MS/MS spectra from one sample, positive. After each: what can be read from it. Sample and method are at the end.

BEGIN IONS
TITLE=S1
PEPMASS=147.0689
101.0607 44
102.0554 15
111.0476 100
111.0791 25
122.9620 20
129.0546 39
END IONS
Losses from the precursor: 2 H2O to 111.0476. Formula: undetermined. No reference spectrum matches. Retention 328 s.

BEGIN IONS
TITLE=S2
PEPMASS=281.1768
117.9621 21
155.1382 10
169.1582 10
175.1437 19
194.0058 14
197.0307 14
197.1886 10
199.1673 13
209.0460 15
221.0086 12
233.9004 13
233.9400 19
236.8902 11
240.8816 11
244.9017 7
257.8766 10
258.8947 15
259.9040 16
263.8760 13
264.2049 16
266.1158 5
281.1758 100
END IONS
Tentative composition C14H26NaO4+. Another ion of the same compound would help confirm this. Much of the strong signal is not assigned to this ion. Retention 329 s.

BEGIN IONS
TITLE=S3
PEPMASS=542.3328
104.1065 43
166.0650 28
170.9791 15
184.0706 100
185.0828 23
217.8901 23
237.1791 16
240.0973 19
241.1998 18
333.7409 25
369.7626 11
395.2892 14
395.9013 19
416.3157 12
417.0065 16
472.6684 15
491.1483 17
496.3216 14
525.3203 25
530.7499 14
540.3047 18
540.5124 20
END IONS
Tentative composition C28H49NO7P+. Retention 329 s.

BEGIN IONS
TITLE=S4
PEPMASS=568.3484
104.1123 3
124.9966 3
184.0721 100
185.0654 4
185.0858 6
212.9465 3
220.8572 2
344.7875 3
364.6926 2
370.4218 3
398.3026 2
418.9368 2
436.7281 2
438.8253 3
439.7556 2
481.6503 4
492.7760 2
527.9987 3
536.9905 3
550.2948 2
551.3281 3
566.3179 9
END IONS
Tentatively the lipid LPC 22:6 (C30H50NO7P, [M+H]+). This scan alone may not settle the call. Retention 340 s.
Peak formulas, by exact mass: 184.0721 C5H15NO4P+

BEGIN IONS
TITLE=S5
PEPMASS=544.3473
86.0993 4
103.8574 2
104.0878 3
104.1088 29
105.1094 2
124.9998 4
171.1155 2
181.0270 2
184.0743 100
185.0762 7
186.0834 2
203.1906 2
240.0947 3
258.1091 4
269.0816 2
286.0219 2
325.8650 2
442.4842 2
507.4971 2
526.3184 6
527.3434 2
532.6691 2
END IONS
Likely the lipid LPC 20:4 (C28H50NO7P, [M+H]+). Retention 344 s.
Peak formulas, by exact mass: 104.1088 C5H14NO+; 124.9998 C2H6O4P+; 184.0743 C5H15NO4P+

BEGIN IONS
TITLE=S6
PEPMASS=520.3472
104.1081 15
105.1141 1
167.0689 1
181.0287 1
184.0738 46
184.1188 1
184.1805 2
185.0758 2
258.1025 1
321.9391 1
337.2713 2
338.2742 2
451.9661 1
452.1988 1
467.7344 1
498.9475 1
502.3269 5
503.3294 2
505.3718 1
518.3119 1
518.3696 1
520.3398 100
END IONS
Likely formula C26H50NO7P ([M+H]+, ion C26H51NO7P+). Retention 348 s.
Peak formulas, by exact mass: 104.1081 C5H14NO+; 184.0738 C5H15NO4P+; 502.3269 C26H49NO6P+ loss of H2O; 520.3398 precursor

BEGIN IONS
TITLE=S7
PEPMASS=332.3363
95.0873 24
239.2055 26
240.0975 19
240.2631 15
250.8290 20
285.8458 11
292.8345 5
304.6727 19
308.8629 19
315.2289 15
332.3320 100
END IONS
Tentative composition C23H42N+. This scan alone may not settle the call. Retention 351 s.

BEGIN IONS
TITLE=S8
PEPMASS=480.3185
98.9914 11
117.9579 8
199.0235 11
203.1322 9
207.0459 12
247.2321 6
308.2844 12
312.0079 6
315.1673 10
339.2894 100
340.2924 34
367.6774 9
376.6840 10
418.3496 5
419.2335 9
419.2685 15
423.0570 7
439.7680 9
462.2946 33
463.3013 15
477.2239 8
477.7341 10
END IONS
Tentative composition C27H46NO4S+. This spectrum alone may not be enough to confirm it. Retention 358 s.
Peak formulas, by exact mass: 98.9914 C4H3OS+; 199.0235 C12H7OS+; 315.1673 C16H27O4S+; 339.2894 C21H39O3+

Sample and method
Species: Homo sapiens
Instrument: maXis
Preparation in this study: Extraction followed a lab SOP for saliva extraction; LC-MS/MS on a maXis instrument.
Study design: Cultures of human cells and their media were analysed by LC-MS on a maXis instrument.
Method: maXis
Material: cell culture
Title: Human cell cultures
MassIVE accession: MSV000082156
